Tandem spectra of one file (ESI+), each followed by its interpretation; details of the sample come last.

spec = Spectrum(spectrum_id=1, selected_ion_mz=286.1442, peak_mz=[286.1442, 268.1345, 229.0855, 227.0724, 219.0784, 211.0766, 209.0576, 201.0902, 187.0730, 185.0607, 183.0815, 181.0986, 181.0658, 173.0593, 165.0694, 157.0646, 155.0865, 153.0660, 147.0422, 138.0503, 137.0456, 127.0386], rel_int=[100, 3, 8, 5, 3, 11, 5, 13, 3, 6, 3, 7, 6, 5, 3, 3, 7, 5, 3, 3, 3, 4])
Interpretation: Ion C17H20NO3+, likely [M+H]+ of C17H19NO3; structure open. RT = 0.5 min

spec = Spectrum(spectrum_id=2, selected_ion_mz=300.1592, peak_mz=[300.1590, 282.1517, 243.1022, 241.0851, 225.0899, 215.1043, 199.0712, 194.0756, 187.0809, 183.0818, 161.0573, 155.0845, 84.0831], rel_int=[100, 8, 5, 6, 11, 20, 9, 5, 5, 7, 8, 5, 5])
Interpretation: Tentative composition C18H22NO3+. This spectrum alone may not be enough to confirm it. RT = 1.5 min

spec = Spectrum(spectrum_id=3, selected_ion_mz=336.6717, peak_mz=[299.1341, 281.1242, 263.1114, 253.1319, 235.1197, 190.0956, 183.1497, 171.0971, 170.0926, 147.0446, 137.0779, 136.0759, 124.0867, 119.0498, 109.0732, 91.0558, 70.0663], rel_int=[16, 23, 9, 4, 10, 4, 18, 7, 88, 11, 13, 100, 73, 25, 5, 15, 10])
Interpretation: Low-mass fragments fit 136.0759 C8H10NO+, 124.0867 C6H10N3+. Possible markers: 136.0759 (tyrosine immonium). RT = 2.7 min

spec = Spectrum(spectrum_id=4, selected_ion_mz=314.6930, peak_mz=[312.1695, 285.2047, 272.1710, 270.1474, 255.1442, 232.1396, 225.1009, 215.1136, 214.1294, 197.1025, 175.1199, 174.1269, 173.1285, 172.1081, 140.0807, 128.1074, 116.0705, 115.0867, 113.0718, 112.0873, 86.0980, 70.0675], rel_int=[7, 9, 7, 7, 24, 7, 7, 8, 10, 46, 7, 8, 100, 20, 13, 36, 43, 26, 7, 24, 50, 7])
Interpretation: Low-mass fragments fit 112.0873 C5H10N3+. RT = 2.9 min

spec = Spectrum(spectrum_id=5, selected_ion_mz=363.1776, peak_mz=[350.1461, 332.1317, 267.1054, 249.0964, 235.1202, 221.1042, 194.0951, 176.0819, 171.1125, 167.0806, 156.0742, 132.1027, 129.1002, 111.0754, 110.0714, 102.0559, 86.0975, 84.0456, 70.0673], rel_int=[13, 6, 8, 10, 11, 23, 4, 7, 16, 4, 4, 7, 6, 7, 100, 6, 9, 8, 8], annotation=["", "", "", "", "C11H15N4O2+ loss of C5H8N2O2", "C10H13N4O2+ loss of C6H10N2O2", "", "C9H10N3O+ loss of C7H13N3O3", "C8H15N2O2+ loss of C8H8N4O2", "", "", "C6H14NO2+", "", "", "C5H8N3+", "C4H8NO2+", "C5H12N+", "", ""])
Interpretation: Ion C16H23N6O4+, likely [M+H]+ of C16H22N6O4; structure open. Estimated probability 0.70. RT = 3.0 min.
Candidates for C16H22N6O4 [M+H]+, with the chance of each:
- 0.21 Thyrotropin releasing hormone, NC(=O)C1CCCN1C(=O)C(Cc1cnc[nH]1)NC(=O)C1CCC(=O)N1
- 0.79 not listed

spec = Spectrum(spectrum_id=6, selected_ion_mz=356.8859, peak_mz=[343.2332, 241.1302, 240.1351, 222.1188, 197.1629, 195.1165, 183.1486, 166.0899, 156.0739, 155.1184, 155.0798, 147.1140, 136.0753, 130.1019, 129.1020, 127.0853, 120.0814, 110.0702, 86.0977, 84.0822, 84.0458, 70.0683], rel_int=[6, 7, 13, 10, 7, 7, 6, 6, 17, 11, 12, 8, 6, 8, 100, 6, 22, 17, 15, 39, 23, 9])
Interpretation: Low-mass fragments fit 155.1184 C8H15N2O+, 120.0814 C8H10N+. Possible markers: 120.0814 (phenylalanine immonium). RT = 3.0 min

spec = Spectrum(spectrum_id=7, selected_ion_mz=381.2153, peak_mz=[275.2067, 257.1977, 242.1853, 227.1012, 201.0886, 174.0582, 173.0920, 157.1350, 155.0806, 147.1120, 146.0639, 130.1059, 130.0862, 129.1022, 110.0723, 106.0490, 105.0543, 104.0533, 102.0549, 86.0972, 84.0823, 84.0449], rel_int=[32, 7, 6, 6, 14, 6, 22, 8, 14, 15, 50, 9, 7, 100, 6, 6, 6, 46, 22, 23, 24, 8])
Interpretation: Low-mass fragments fit 173.0920 C7H13N2O3+, 130.0862 C6H12NO2+, 129.1022 C6H13N2O+, 102.0549 C4H8NO2+, 86.0972 C5H12N+, 84.0449 C4H6NO+. Possible markers: 86.0972 (leucine or isoleucine immonium). RT = 3.2 min

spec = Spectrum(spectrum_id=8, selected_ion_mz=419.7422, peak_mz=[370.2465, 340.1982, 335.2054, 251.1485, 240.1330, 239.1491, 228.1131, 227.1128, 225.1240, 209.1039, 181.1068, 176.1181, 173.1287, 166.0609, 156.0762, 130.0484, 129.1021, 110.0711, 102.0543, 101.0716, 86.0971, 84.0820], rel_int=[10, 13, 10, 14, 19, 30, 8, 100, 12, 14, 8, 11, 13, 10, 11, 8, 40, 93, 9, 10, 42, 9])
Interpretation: Low-mass fragments fit 173.1287 C8H17N2O2+, 166.0609 C7H8N3O2+, 129.1021 C6H13N2O+, 110.0711 C5H8N3+, 101.0716 C4H9N2O+, 86.0971 C5H12N+. Possible markers: 110.0711 (histidine immonium), 86.0971 (leucine or isoleucine immonium). RT = 3.3 min

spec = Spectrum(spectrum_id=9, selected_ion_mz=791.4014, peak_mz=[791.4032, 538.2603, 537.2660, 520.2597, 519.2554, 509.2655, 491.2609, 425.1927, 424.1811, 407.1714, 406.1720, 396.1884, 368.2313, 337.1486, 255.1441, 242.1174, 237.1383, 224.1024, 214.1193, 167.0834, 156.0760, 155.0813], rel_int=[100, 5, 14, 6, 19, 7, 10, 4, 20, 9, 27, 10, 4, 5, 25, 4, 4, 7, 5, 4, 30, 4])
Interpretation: Low-mass fragments fit 155.0813 C7H11N2O2+. RT = 3.4 min

spec = Spectrum(spectrum_id=10, selected_ion_mz=449.2432, peak_mz=[336.1623, 318.1463, 245.1339, 219.0795, 218.1407, 217.1372, 206.1237, 205.1190, 191.0842, 187.1090, 172.1167, 170.1361, 169.1341, 159.1115, 146.0644, 129.1010, 124.1127, 120.0813, 118.0858, 104.0532, 86.0981], rel_int=[6, 7, 10, 19, 10, 85, 6, 54, 14, 7, 14, 7, 100, 20, 16, 8, 9, 4, 16, 17, 17], annotation=["", "", "", "", "", "C10H21N2OS+", "", "C8H17N2O4+", "", "C8H15N2O3+", "C9H18NS+", "", "C9H17N2O+", "", "C6H12NOS+", "", "C8H14N+", "C8H10N+", "C5H12NO2+", "C4H10NS+", ""])
Interpretation: Tentative composition C19H37N4O6S+. Estimated probability 0.54. RT = 3.5 min

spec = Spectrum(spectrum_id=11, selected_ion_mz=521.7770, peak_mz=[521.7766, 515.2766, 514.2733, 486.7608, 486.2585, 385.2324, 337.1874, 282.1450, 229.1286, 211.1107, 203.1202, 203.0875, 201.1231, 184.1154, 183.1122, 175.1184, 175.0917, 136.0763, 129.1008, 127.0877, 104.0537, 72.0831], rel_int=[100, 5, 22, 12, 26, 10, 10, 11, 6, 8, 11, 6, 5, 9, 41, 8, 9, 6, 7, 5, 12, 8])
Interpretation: Low-mass fragments fit 136.0763 C8H10NO+. RT = 3.5 min

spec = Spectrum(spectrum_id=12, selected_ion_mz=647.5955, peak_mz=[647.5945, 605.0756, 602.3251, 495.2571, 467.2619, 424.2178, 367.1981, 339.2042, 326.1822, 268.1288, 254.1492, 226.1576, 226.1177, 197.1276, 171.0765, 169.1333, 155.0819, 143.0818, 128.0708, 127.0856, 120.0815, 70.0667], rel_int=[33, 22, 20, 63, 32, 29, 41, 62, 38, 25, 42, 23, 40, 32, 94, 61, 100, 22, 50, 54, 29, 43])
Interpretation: Low-mass fragments fit 171.0765 C7H11N2O3+, 155.0819 C7H11N2O2+, 143.0818 C6H11N2O2+, 128.0708 C6H10NO2+, 120.0815 C8H10N+. Possible markers: 120.0815 (phenylalanine immonium). RT = 3.8 min

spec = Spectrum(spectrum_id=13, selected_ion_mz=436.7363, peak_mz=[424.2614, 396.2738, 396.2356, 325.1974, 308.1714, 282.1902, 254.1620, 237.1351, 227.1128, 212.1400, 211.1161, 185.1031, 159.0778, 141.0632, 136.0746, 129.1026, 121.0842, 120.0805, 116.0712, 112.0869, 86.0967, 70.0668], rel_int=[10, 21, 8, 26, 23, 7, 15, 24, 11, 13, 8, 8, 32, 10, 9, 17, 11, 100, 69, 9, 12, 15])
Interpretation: Low-mass fragments fit 129.1026 C6H13N2O+, 120.0805 C8H10N+, 116.0712 C5H10NO2+, 112.0869 C5H10N3+, 86.0967 C5H12N+. Possible markers: 120.0805 (phenylalanine immonium). RT = 3.8 min

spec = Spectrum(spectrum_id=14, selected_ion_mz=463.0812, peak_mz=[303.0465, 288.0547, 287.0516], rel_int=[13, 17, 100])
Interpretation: Formula candidates: C20H19N2O9S+ (86% of fragment height). The first would be C20H18N2O9S as [M+H]+. If C20H19N2O9S+: main product ions: 303.0465 C10H11N2O9+, 287.0516 C10H11N2O8+. RT = 3.8 min

spec = Spectrum(spectrum_id=15, selected_ion_mz=634.3085, peak_mz=[491.2503, 407.1641, 406.1609, 388.1473, 360.1567, 261.1546, 260.0961, 259.0924, 241.0819, 233.1642, 231.0981, 229.1570, 217.0799, 215.1379, 213.0876, 157.1351, 155.0824, 129.1026, 120.0806, 116.0715, 110.0721, 86.0987], rel_int=[5, 13, 46, 16, 6, 5, 9, 100, 17, 8, 33, 7, 6, 4, 7, 8, 4, 7, 43, 10, 6, 11], annotation=["C24H35N4O7+ loss of C6H9NO3", "", "C19H24N3O7+", "C14H22N5O8+", "C18H22N3O5+", "", "", "C10H15N2O6+", "C10H13N2O5+", "", "C9H15N2O5+", "", "", "", "C9H13N2O4+", "", "C7H11N2O2+", "C6H13N2O+", "C8H10N+", "C5H10NO2+", "C5H8N3+", ""])
Interpretation: Ion C30H44N5O10+, likely [M+H]+ of C30H43N5O10; structure open. Estimated probability 0.75. RT = 4.0 min

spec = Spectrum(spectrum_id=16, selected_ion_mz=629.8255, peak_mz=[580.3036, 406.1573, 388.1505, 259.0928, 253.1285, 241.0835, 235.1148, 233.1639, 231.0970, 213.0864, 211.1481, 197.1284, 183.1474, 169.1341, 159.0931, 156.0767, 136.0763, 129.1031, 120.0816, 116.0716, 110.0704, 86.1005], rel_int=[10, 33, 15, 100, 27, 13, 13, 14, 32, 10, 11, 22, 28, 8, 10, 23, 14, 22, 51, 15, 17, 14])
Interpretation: Low-mass fragments fit 169.1341 C9H17N2O+, 156.0767 C6H10N3O2+, 136.0763 C8H10NO+, 120.0816 C8H10N+. Possible markers: 120.0816 (phenylalanine immonium). RT = 4.0 min

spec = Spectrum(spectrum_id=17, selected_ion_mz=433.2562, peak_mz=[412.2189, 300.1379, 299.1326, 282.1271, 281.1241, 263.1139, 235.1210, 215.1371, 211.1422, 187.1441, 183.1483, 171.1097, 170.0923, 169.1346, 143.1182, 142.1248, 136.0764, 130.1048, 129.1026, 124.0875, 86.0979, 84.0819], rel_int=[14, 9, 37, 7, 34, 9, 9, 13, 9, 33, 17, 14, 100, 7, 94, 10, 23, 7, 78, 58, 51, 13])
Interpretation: Low-mass fragments fit 170.0923 C7H12N3O2+, 143.1182 C7H15N2O+, 136.0764 C8H10NO+, 129.1026 C6H13N2O+, 124.0875 C6H10N3+. Possible markers: 136.0764 (tyrosine immonium). RT = 4.1 min

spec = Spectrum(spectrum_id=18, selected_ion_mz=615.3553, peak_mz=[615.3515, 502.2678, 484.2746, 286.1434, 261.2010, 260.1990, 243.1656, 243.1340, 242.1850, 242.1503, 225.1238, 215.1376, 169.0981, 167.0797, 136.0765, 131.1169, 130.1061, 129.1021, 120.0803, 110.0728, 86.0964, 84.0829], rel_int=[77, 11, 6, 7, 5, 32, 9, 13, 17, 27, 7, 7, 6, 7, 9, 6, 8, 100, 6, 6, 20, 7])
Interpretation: Low-mass fragments fit 136.0765 C8H10NO+, 129.1021 C6H13N2O+, 86.0964 C5H12N+. Possible markers: 86.0964 (leucine or isoleucine immonium). RT = 4.3 min

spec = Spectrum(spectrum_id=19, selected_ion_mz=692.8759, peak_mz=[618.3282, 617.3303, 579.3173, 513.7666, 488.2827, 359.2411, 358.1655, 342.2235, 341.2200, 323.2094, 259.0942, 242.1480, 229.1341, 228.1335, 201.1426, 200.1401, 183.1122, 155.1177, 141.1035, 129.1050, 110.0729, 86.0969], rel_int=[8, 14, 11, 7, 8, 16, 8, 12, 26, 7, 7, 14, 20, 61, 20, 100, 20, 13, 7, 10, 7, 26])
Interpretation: Low-mass fragments fit 155.1177 C8H15N2O+, 86.0969 C5H12N+. Possible markers: 86.0969 (leucine or isoleucine immonium). RT = 4.3 min

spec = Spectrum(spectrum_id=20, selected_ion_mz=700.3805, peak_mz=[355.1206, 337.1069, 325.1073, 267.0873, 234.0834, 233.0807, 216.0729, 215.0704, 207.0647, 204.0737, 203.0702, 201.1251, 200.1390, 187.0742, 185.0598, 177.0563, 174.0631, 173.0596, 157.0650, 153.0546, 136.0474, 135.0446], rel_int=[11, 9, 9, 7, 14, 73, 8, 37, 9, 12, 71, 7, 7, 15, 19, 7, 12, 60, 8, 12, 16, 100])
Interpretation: Low-mass fragments fit 153.0546 C8H9O3+. RT = 4.5 min

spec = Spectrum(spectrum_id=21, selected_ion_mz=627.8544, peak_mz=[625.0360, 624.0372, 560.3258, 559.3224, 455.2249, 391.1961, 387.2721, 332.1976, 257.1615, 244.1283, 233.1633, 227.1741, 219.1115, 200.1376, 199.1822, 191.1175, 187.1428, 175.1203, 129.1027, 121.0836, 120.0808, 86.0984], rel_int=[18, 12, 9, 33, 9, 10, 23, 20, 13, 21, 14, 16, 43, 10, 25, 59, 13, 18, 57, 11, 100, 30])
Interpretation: Low-mass fragments fit 129.1027 C6H13N2O+, 120.0808 C8H10N+. Possible markers: 120.0808 (phenylalanine immonium). RT = 4.6 min

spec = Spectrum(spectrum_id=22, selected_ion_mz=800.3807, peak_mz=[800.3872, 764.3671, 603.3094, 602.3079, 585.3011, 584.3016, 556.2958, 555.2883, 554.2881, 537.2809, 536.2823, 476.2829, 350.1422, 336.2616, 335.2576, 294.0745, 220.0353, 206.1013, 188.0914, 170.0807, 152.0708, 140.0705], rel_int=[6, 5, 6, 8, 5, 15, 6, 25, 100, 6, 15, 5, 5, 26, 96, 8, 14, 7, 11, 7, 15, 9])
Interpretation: Low-mass fragments fit 152.0708 C8H10NO2+, 140.0705 C7H10NO2+. RT = 6.2 min

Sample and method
Source given for the study: food metagenome
Mass spectrometer: maXis
Method: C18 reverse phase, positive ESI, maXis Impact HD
Extract: ethanol-water
Material: food
Study: GFOP - Food - Plate1-26;28
